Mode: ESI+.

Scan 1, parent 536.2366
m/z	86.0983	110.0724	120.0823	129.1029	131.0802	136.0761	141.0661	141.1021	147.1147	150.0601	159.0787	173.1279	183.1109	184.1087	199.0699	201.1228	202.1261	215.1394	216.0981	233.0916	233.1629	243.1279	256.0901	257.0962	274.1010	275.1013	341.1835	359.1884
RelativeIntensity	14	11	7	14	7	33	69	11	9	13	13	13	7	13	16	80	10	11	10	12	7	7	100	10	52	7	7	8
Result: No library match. Formula: undetermined. By mass alone: 141.1021 C7H13N2O+, 141.0661 C6H9N2O2+, 136.0761 C8H10NO+. RT = 3.1 min

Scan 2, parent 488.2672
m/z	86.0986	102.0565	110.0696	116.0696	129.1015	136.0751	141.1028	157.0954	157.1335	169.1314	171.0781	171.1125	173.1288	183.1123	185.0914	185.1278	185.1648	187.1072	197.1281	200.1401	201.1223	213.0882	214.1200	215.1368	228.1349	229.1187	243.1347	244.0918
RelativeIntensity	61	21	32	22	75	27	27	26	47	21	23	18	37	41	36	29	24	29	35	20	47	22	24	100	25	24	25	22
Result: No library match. Formula: undetermined. By mass alone: 173.1288 C8H17N2O2+, 171.1125 C8H15N2O2+, 157.1335 C8H17N2O+. RT = 3.1 min

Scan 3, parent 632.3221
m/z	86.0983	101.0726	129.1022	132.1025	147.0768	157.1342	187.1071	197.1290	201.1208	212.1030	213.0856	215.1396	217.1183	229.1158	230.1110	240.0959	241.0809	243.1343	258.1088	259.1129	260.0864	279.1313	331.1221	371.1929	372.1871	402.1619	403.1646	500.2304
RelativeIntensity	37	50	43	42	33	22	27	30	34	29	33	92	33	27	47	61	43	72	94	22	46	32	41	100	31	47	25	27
annotation	-	-	C6H13N2O+	C6H14NO2+	C5H11N2O3+	C8H17N2O+	C8H15N2O3+	C10H17N2O2+	-	C9H14N3O3+	C7H11N5O3+•	C10H19N2O3+	C9H17N2O4+	C8H15N5O3+•	C7H14N6O3+•	C8H12N6O3+•	C10H13N2O5+	-	-	-	-	-	-	C16H27N4O6+	-	C15H24N5O8+	-	C16H34N7O11+
Result: Tentative composition C26H46N7O11+. The call may need more than this one scan. RT = 3.1 min

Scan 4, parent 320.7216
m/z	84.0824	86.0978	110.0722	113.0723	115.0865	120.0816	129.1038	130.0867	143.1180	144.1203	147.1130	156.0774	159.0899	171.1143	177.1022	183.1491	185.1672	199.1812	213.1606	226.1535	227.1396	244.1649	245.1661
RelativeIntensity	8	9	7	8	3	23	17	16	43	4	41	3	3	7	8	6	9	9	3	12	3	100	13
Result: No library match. Formula: undetermined. RT = 3.1 min

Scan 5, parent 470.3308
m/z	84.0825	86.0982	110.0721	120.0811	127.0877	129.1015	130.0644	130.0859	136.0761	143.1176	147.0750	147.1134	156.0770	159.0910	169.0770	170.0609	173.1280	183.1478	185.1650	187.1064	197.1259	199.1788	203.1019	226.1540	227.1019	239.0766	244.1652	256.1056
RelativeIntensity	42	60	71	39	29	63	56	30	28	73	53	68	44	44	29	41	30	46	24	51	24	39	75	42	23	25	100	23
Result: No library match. Formula: undetermined. By mass alone: 173.1280 C8H17N2O2+, 159.0910 C10H11N2+, 143.1176 C7H15N2O+, 136.0761 C8H10NO+, 130.0859 C6H12NO2+, 130.0644 C9H8N+, 120.0811 C8H10N+. RT = 3.1 min

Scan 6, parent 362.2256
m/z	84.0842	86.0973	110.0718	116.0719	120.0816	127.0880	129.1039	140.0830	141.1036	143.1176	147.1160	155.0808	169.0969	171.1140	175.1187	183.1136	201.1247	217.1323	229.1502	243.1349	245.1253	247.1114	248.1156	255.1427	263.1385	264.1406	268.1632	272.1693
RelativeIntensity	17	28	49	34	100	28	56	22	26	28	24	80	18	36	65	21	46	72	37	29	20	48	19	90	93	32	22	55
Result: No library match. Formula: undetermined. By mass alone: 143.1176 C7H15N2O+. RT = 3.1 min

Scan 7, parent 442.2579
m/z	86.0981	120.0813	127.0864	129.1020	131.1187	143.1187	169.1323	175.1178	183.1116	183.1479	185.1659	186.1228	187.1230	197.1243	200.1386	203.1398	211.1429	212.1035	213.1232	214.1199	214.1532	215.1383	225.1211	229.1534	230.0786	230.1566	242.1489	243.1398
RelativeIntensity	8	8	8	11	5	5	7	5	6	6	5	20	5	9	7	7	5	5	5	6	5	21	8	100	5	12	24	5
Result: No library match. Formula: undetermined. By mass alone: 129.1020 C6H13N2O+, 127.0864 C6H11N2O+, 120.0813 C8H10N+. RT = 3.2 min

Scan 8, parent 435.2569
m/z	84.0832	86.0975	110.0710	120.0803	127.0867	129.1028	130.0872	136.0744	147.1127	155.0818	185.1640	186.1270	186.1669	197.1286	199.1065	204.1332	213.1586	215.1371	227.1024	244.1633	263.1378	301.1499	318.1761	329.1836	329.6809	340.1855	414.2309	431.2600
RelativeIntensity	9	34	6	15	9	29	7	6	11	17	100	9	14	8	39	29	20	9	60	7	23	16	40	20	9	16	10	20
annotation	-	-	C5H8N3+	C8H10N+	C6H11N2O+	C6H13N2O+	-	-	C6H15N2O2+	C7H11N2O2+	C10H21N2O+	C13H16N+	-	C10H17N2O2+	-	C8H18N3O3+	C11H21N2O2+	-	C10H15N2O4+	-	C14H19N2O3+	C12H21N4O5+	-	-	-	C16H26N3O5+	-	-
Result: Tentative composition C22H35N4O5+. The call may need more than this one scan. RT = 3.2 min

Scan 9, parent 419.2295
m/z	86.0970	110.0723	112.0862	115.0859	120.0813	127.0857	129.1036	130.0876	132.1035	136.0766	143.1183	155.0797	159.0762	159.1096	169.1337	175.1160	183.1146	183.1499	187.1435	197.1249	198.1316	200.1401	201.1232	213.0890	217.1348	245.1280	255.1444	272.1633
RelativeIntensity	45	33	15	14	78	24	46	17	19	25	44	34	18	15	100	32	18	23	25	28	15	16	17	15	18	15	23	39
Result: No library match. Formula: undetermined. By mass alone: 169.1337 C9H17N2O+, 159.0762 C6H11N2O3+, 143.1183 C7H15N2O+, 115.0859 C5H11N2O+, 112.0862 C5H10N3+. RT = 3.2 min

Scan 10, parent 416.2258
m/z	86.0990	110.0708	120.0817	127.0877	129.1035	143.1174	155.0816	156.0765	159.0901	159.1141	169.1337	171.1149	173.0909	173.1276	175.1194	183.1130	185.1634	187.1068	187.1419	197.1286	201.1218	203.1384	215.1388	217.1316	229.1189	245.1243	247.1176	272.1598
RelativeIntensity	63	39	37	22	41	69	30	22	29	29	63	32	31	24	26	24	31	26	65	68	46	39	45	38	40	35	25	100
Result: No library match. Formula: undetermined. By mass alone: 169.1337 C9H17N2O+, 156.0765 C6H10N3O2+, 155.0816 C7H11N2O2+, 143.1174 C7H15N2O+, 110.0708 C5H8N3+. RT = 3.2 min

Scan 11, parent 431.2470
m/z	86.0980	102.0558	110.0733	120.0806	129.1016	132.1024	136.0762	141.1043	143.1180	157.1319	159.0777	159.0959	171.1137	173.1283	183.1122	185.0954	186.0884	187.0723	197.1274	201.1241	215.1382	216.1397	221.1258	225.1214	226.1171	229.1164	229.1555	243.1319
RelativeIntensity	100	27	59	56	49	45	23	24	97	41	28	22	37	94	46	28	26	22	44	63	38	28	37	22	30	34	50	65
annotation	-	C4H8NO2+	-	C8H10N+	C6H13N2O+	C6H14NO2+	C8H10NO+	-	C7H15N2O+	-	-	-	-	C8H17N2O2+	C9H15N2O2+	C13H13O+	-	-	C10H17N2O2+	C9H17N2O3+	C10H19N2O3+	-	-	-	-	-	-	-
Result: Ion C19H35N4O7+, likely [M+H]+ of C19H34N4O7; structure open. A better scan would help confirm this. RT = 3.2 min

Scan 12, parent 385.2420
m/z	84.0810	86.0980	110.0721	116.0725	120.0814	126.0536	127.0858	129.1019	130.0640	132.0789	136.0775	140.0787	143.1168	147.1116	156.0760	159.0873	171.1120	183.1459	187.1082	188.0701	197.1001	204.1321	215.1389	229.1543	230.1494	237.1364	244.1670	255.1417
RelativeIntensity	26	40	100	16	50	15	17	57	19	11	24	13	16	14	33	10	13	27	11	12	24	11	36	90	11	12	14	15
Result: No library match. Formula: undetermined. By mass alone: 156.0760 C6H10N3O2+, 129.1019 C6H13N2O+, 84.0810 C5H10N+. RT = 3.2 min

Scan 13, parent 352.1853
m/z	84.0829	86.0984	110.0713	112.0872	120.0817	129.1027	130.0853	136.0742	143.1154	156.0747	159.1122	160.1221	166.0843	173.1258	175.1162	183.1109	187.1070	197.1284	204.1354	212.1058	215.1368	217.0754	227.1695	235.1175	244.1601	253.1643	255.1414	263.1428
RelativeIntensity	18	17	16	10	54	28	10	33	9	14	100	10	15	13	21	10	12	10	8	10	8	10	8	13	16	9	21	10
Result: Ion C17H26N3O5+, likely [M+H]+ of C17H25N3O5; structure open. RT = 3.2 min

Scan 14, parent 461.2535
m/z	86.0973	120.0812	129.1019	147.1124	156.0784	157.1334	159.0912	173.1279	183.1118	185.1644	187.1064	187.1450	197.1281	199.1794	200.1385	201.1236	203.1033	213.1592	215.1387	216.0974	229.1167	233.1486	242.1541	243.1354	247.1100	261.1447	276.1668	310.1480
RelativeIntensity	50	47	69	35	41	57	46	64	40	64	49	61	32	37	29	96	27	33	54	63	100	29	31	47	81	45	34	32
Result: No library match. Formula: undetermined. By mass alone: 159.0912 C10H11N2+, 157.1334 C8H17N2O+, 147.1124 C6H15N2O2+, 129.1019 C6H13N2O+, 120.0812 C8H10N+. RT = 3.2 min

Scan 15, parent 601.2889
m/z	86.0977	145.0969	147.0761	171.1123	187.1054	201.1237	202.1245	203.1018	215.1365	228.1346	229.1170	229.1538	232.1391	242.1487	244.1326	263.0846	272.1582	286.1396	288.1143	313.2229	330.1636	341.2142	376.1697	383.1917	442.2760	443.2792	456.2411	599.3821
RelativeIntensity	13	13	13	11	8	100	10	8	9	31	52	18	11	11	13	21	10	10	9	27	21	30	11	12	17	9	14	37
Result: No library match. Formula: undetermined. By mass alone: 171.1123 C8H15N2O2+, 147.0761 C5H11N2O3+, 145.0969 C6H13N2O2+. RT = 3.2 min

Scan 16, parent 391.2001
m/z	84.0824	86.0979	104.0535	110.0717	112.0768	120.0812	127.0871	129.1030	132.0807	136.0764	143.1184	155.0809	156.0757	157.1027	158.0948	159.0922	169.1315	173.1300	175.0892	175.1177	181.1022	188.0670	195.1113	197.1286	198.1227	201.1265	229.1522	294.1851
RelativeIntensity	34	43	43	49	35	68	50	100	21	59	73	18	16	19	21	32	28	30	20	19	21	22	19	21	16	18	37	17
annotation	-	-	-	-	-	C8H10N+	C6H11N2O+	C6H13N2O+	C9H10N+	C8H10NO+	C7H15N2O+	C7H11N2O2+	-	-	-	C10H11N2+	-	-	-	-	-	-	-	C10H17N2O2+	-	C14H17O+	-	C20H24NO+
Result: Tentative composition C24H27N2O3+. This ion alone may not settle the call. RT = 3.2 min

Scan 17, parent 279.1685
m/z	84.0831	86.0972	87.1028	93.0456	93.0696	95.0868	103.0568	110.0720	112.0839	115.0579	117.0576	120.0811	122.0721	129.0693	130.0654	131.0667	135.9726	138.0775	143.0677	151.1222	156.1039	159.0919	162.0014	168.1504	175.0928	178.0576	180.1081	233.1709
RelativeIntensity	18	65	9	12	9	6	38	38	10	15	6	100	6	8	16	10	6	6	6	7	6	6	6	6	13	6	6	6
annotation	-	C5H12N+	-	-	C7H9+	-	-	-	-	-	-	C8H10N+	-	C10H9+	C9H8N+	-	-	-	-	C9H15N2+	-	C10H11N2+	-	-	-	-	-	-
Result: Ion C15H23N2O3+, likely [M+H]+ of C15H22N2O3; structure open. Class: Carboxylic acids and derivatives. RT = 3.2 min.
Ranked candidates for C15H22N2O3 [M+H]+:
0.07 H-Leu-Phe-OH, CC(C)CC(N)C(=O)NC(Cc1ccccc1)C(=O)O
0.04 H-Phe-Leu-OH, CC(C)CC(NC(=O)C(N)Cc1ccccc1)C(=O)O
0.89 other

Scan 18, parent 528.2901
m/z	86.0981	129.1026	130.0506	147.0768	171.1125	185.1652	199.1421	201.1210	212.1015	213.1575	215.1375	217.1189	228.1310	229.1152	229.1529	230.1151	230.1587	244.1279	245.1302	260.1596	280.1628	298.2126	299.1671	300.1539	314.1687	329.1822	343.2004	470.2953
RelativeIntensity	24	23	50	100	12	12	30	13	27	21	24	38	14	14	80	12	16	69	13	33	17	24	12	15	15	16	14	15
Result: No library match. Formula: undetermined. By mass alone: 171.1125 C8H15N2O2+, 147.0768 C5H11N2O3+, 129.1026 C6H13N2O+. RT = 3.2 min

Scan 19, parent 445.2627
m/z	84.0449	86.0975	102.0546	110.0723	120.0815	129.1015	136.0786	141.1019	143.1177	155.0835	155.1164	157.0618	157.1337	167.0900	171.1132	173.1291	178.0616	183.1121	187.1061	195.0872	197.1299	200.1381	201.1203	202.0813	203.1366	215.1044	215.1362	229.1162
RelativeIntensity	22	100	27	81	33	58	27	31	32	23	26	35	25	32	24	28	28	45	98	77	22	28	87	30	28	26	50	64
annotation	C4H6NO+	-	C4H8NO2+	-	C8H10N+	C6H13N2O+	-	C7H13N2O+	C7H15N2O+	-	-	-	C8H17N2O+	-	C8H15N2O2+	C8H17N2O2+	C8H8N3O2+	C9H15N2O2+	-	C8H11N4O2+	-	-	-	C7H12N3O4+	-	C12H13N3O+•	-	-
Result: Ion C20H37N4O7+, likely [M+H]+ of C20H36N4O7; structure open. A better scan would help confirm this. RT = 3.2 min

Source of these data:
Organism: Mus musculus
MS platform: maXis 4G
Extract: methanol-water (7:3)
Treatment: glycocholic acid gavage
Material: duodenum
Study: Bile acids gavage experiment
